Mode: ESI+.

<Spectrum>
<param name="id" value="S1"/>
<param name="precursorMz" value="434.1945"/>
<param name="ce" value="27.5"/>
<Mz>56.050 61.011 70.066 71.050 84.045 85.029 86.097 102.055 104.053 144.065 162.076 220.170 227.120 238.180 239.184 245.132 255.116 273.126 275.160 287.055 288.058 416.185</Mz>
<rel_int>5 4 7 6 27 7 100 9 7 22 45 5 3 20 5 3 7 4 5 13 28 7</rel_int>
<annotation>"C3H6N+" "" "C4H8N+" "C4H7O+" "C4H6NO+" "C4H5O2+" "C5H12N+" "C4H8NO2+" "C4H10NS+" "C6H10NO3+" "C6H12NO4+" "C14H22NO+" "" "C14H24NO2+" "" "" "C12H19N2O2S+" "C12H21N2O3S+" "C12H23N2O5+" "" "" "C18H30N3O6S+ (loss of H2O)"</annotation>
</Spectrum>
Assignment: Ion formula probably C18H32N3O7S+.

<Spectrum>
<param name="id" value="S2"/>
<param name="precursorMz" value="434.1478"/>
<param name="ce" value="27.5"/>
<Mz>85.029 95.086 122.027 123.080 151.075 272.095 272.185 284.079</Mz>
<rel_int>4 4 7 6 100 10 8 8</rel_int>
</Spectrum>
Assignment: Formula candidates: C18H28NO9S+ 0.83. Under C18H28NO9S+: main product ions: 284.079 C9H18NO7S+, 272.185 C14H26NO4+, 272.095 C12H18NO4S+, 151.075 C9H11O2+, 123.080 C8H11O+. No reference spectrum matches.

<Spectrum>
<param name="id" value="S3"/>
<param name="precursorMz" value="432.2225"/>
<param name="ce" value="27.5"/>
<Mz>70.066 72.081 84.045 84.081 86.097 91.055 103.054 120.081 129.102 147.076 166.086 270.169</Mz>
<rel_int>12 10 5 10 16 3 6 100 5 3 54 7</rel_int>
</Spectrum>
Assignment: By mass alone: 120.081 C8H10N+, 103.054 C8H7+, 86.097 C5H12N+, 84.081 C5H10N+, 72.081 C4H10N+, 70.066 C4H8N+. Often a marker: 120.081 (phenylalanine immonium), 86.097 (leucine or isoleucine immonium); isomers are possible. No formula scored well. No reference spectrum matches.

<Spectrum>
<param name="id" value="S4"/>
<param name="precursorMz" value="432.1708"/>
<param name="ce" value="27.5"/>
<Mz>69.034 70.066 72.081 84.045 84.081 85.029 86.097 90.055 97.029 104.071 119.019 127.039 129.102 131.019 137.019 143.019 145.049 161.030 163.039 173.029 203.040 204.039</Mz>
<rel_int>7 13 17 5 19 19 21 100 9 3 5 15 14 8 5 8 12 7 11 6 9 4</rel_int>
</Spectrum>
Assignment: By mass alone: 97.029 C5H5O2+, 90.055 C3H8NO2+, 86.097 C5H12N+, 85.029 C4H5O2+, 84.081 C5H10N+, 84.045 C4H6NO+, 72.081 C4H10N+, 70.066 C4H8N+, 69.034 C4H5O+. Often a marker: 86.097 (leucine or isoleucine immonium), 84.081 (lysine or pipecolate immonium); isomers are possible. No formula scored well. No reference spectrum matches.

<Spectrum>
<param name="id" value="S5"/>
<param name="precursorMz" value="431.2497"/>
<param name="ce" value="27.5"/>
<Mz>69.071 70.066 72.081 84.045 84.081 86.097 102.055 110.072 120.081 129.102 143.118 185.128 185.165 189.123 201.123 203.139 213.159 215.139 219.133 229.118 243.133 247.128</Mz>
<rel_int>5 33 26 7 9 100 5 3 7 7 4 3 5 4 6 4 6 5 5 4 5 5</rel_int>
<annotation>"C5H9+" "C4H8N+" "C4H10N+" "C4H6NO+" "C5H10N+" "C5H12N+" "C4H8NO2+" "" "C8H10N+" "C6H13N2O+" "" "" "C10H21N2O+" "C8H17N2O3+" "C9H17N2O3+" "C9H19N2O3+" "C11H21N2O2+" "C10H19N2O3+" "C9H19N2O4+" "" "C11H19N2O4+" "C10H19N2O5+"</annotation>
</Spectrum>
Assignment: [M+H]+ of C19H34N4O7; a weak lead is CCC(C)C(N)C(=O)NC(C)C(=O)NC(C(=O)NC(CCC(=O)O)C(=O)O)C(C)C or something close to it.

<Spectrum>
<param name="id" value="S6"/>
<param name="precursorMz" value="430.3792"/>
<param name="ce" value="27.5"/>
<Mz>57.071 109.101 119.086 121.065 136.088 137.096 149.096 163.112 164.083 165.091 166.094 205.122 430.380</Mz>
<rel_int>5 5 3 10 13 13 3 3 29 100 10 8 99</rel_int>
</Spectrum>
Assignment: By mass alone: 109.101 C8H13+. No formula scored well. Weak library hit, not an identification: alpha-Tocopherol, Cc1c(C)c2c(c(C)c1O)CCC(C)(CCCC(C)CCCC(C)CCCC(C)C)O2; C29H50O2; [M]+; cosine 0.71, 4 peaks.

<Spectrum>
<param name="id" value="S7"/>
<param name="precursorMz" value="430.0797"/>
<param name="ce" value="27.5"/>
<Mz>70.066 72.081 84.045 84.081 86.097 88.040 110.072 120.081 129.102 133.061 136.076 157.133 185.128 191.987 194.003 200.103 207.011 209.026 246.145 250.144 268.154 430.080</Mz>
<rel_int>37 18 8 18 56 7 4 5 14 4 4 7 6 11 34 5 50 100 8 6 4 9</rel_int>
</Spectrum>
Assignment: By mass alone: 88.040 C3H6NO2+, 86.097 C5H12N+, 84.081 C5H10N+, 84.045 C4H6NO+, 72.081 C4H10N+, 70.066 C4H8N+. Often a marker: 86.097 (leucine or isoleucine immonium), 84.081 (lysine or pipecolate immonium), 70.066 (proline immonium); isomers are possible. No formula scored well. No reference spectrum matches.

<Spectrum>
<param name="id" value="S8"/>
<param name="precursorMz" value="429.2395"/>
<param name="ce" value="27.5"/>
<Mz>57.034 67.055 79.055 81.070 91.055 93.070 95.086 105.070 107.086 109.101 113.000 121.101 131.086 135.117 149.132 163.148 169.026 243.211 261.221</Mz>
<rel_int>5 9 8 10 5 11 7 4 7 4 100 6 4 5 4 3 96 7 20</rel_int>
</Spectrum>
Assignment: Formula candidates: C22H38O6P+ 0.77; C27H34NaO3+ 0.09. The first would be C22H37O6P as [M+H]+. Under C22H38O6P+: peaks explained: 261.221 C18H29O+, 243.211 C18H27+, 169.026 C4H10O5P+, 135.117 C10H15+, 121.101 C9H13+, 113.000 CH6O4P+, 109.101 C8H13+, 107.086 C8H11+, 95.086 C7H11+, 93.070 C7H9+, 91.055 C7H7+, 81.070 C6H9+, 79.055 C6H7+, 67.055 C5H7+, 57.034 C3H5O+. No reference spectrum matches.

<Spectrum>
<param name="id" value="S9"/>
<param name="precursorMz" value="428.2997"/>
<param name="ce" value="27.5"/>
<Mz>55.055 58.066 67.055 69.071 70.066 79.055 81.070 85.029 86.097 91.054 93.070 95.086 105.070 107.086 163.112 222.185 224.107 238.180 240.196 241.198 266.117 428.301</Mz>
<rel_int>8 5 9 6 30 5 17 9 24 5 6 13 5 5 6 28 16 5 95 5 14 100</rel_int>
<annotation>"C4H7+" "C3H8N+" "C5H7+" "C5H9+" "C4H8N+" "C6H7+" "C6H9+" "C4H5O2+" "C5H12N+" "C7H7+" "C7H9+" "C7H11+" "C8H9+" "C8H11+" "C11H15O+" "C14H24NO+" "C15H14NO+" "C14H24NO2+" "C14H26NO2+" "" "" "C23H42NO6+ precursor"</annotation>
</Spectrum>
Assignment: Ion formula probably C23H42NO6+.

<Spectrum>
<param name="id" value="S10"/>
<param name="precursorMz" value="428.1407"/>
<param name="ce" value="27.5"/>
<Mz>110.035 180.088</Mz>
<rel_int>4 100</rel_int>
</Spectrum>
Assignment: No formula scored well. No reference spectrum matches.

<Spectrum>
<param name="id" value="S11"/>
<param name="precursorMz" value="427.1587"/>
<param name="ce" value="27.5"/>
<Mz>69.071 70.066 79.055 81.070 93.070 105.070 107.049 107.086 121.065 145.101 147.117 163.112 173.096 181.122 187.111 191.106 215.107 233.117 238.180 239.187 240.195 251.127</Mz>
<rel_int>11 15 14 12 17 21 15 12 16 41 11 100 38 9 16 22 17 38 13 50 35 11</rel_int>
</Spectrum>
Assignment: Neutral losses: C6H8O6 to 251.127. By mass alone: 147.117 C11H15+, 145.101 C11H13+, 107.086 C8H11+, 107.049 C7H7O+, 105.070 C8H9+, 93.070 C7H9+, 81.070 C6H9+, 79.055 C6H7+, 70.066 C4H8N+, 69.071 C5H9+. Often a marker: 70.066 (proline immonium); isomers are possible. No formula scored well. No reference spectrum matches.

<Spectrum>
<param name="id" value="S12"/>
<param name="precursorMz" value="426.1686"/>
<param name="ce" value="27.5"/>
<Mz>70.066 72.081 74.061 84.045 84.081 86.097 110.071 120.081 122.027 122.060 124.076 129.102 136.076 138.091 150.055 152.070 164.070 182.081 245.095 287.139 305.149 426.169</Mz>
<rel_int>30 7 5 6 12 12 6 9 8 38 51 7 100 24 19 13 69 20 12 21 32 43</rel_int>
<annotation>"C4H8N+" "C4H10N+" "C3H8NO+" "C4H6NO+" "C5H10N+" "C5H12N+" "C5H8N3+" "C8H10N+" "C3H8NO2S+" "C7H8NO+" "C7H10NO+" "C6H13N2O+" "C8H10NO+" "C8H12NO+" "C8H8NO2+" "C8H10NO2+" "C9H10NO2+" "C9H12NO3+" "" "C16H19N2O3+" "C16H21N2O4+" "C19H28N3O6S+ precursor"</annotation>
</Spectrum>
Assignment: Ion formula probably C19H28N3O6S+.

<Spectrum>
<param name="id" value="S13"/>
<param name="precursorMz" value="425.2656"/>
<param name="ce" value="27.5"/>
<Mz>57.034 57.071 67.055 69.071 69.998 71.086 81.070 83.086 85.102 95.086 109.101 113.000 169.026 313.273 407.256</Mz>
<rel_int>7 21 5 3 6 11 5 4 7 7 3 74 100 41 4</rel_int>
<annotation>"C3H5O+" "C4H9+" "C5H7+" "" "" "C5H11+" "C6H9+" "" "C6H13+" "C7H11+" "" "CH6O4P+" "C4H10O5P+" "C19H37O3+" ""</annotation>
</Spectrum>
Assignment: [M+H]+ of C20H41O7P; a weak lead is CCCCCCCCCCCCCCCC(=O)OCC(O)COP(=O)(O)OC or something close to it. Likely class: Glycerophospholipids.
Structure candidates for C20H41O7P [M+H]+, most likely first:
0.68 CCCCCCCCCCCCCCCC(=O)OCC(O)COP(=O)(O)OC
0.03 CCCCCCCCCCCCCCCC(=O)OC(CO)COP(=O)(O)OC (in silico)
0.29 something else

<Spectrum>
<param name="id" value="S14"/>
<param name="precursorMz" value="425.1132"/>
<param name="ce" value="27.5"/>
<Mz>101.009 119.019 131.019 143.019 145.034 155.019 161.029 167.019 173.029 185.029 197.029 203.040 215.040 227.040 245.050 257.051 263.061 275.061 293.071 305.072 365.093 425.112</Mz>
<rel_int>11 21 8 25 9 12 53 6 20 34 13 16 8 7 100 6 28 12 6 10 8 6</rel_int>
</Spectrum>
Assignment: Neutral losses: C6H10O5 to 263.061, C6H12O6 to 245.050, C12H20O10 to 101.009. No formula scored well. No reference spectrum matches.

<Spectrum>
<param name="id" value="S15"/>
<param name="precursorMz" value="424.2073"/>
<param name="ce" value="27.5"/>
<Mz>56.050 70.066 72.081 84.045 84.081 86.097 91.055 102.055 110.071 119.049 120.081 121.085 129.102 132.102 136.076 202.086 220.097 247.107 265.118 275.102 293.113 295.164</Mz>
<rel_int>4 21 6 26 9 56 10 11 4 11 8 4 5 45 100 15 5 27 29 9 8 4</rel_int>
<annotation>"" "C4H8N+" "C4H10N+" "C4H6NO+" "C5H10N+" "C5H12N+" "C7H7+" "C4H8NO2+" "" "C8H7O+" "C8H10N+" "" "C6H13N2O+" "C6H14NO2+" "C8H10NO+" "C12H12NO2+" "C12H14NO3+" "C13H15N2O3+" "C13H17N2O4+" "C14H15N2O4+" "C14H17N2O5+" ""</annotation>
</Spectrum>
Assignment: [M+H]+ of C20H29N3O7; a weak lead is Glu-Leu-Tyr, CC(C)CC(NC(=O)C(N)CCC(=O)O)C(=O)NC(Cc1ccc(O)cc1)C(=O)O or something close to it. Likely class: Polypeptides.

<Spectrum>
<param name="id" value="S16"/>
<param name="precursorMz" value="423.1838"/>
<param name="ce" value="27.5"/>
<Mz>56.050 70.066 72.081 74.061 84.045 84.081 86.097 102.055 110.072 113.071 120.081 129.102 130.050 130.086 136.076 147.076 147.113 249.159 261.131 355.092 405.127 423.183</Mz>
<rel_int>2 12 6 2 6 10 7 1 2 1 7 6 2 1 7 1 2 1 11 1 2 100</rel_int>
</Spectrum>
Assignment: Neutral losses: C6H10O5 to 261.131. By mass alone: 147.113 C6H15N2O2+, 147.076 C5H11N2O3+, 130.050 C5H8NO3+, 120.081 C8H10N+, 113.071 C5H9N2O+, 110.072 C5H8N3+, 102.055 C4H8NO2+, 86.097 C5H12N+, 84.081 C5H10N+, 84.045 C4H6NO+, 74.061 C3H8NO+, 72.081 C4H10N+, 70.066 C4H8N+, 56.050 C3H6N+. Often a marker: 120.081 (phenylalanine immonium), 110.072 (histidine immonium), 86.097 (leucine or isoleucine immonium); isomers are possible. No formula scored well. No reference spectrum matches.

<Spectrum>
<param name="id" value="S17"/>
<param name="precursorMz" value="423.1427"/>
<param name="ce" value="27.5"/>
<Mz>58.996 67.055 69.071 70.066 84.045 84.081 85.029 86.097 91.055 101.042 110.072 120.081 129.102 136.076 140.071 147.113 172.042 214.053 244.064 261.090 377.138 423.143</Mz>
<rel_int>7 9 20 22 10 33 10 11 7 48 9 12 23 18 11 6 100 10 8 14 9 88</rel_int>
<annotation>"C2H3S+" "C5H7+" "C5H9+" "C4H8N+" "C4H6NO+" "C5H10N+" "C4H5O2+" "C5H12N+" "C7H7+" "C5H9S+" "" "C8H10N+" "C6H13N2O+" "C8H10NO+" "C7H10NO2+" "C6H15N2O2+" "C7H10NO2S+" "C9H12NO3S+" "C10H14NO4S+" "C10H17N2O4S+" "C15H25N2O7S+ (loss of CH2O2)" "C16H27N2O9S+ precursor"</annotation>
</Spectrum>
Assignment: Likely formula C16H26N2O9S ([M+H]+, ion C16H27N2O9S+).

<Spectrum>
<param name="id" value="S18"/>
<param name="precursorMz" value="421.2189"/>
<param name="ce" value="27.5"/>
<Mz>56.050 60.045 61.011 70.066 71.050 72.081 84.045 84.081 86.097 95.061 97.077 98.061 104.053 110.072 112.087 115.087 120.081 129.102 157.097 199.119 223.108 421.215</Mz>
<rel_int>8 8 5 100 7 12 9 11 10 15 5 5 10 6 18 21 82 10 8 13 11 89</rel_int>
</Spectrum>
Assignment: By mass alone: 120.081 C8H10N+, 115.087 C5H11N2O+, 112.087 C5H10N3+, 95.061 C5H7N2+, 86.097 C5H12N+, 84.081 C5H10N+, 84.045 C4H6NO+, 72.081 C4H10N+, 71.050 C4H7O+, 70.066 C4H8N+, 60.045 C2H6NO+, 56.050 C3H6N+. Often a marker: 120.081 (phenylalanine immonium), 70.066 (proline immonium); isomers are possible. Formula candidates: C19H29N6O5+ 0.08. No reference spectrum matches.

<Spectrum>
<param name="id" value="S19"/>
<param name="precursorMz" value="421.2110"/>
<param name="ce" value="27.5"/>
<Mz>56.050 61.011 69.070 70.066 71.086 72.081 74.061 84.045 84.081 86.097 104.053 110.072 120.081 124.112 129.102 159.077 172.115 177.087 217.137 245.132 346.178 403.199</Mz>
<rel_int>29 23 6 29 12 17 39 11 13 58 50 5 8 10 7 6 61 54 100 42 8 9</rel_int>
<annotation>"C3H6N+" "C2H5S+" "C5H9+" "C4H8N+" "C5H11+" "C4H10N+" "C3H8NO+" "C4H6NO+" "C5H10N+" "C5H12N+" "C4H10NS+" "C5H8N3+" "C8H10N+" "C8H14N+" "C6H13N2O+" "C6H11N2O3+" "C9H18NS+" "C6H13N2O4+" "C10H21N2OS+" "C11H21N2O2S+" "C15H28N3O4S+ (loss of C2H5NO2)" ""</annotation>
</Spectrum>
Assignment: Likely formula C17H32N4O6S ([M+H]+, ion C17H33N4O6S+).

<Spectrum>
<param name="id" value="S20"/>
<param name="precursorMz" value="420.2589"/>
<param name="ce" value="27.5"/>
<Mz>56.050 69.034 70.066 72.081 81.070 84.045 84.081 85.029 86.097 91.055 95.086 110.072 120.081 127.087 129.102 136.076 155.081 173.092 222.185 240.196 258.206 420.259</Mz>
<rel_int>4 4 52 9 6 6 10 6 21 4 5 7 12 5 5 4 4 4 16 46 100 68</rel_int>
<annotation>"" "" "C4H8N+" "C4H10N+" "C6H9+" "C4H6NO+" "C5H10N+" "C4H5O2+" "C5H12N+" "" "C7H11+" "" "C8H10N+" "" "" "C8H10NO+" "" "" "C14H24NO+" "C14H26NO2+" "C14H28NO3+" "C20H38NO8+ precursor"</annotation>
</Spectrum>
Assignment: Likely formula C20H37NO8 ([M+H]+, ion C20H38NO8+).
Structure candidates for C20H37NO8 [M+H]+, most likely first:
0.07 C=CCCCCCCCC(=O)NC(COC1OC(CO)C(O)C(O)C1O)C(C)O
0.04 CC1NC(CCCCCCCC(=O)O)CCC1OC1OC(CO)C(O)C(O)C1O (in silico)
0.89 something else

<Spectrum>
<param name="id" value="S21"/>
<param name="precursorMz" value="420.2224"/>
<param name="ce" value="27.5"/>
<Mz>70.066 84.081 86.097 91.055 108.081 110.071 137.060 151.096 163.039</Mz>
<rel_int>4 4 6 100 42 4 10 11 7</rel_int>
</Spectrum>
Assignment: By mass alone: 108.081 C7H10N+, 91.055 C7H7+, 86.097 C5H12N+. Often a marker: 91.055 (benzyl or tropylium); isomers are possible. No formula scored well. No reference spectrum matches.

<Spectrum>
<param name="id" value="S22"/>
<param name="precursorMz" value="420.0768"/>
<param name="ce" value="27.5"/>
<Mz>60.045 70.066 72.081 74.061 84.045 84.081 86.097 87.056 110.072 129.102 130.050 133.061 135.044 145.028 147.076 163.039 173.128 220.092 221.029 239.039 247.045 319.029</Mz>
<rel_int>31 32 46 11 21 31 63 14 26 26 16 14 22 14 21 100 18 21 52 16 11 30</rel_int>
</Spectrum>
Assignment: By mass alone: 147.076 C5H11N2O3+, 130.050 C5H8NO3+, 87.056 C3H7N2O+, 86.097 C5H12N+, 84.081 C5H10N+, 84.045 C4H6NO+, 74.061 C3H8NO+, 72.081 C4H10N+, 70.066 C4H8N+, 60.045 C2H6NO+. Often a marker: 86.097 (leucine or isoleucine immonium), 84.081 (lysine or pipecolate immonium), 84.045 (glutamate or glutamine fragment); isomers are possible. No formula scored well. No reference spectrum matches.

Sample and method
Species named by the depositors: Carica papaya
Acquired on: Q Exactive
Dataset: Reference metabolome of Carica papaya, several tissues, redundant spectra removed
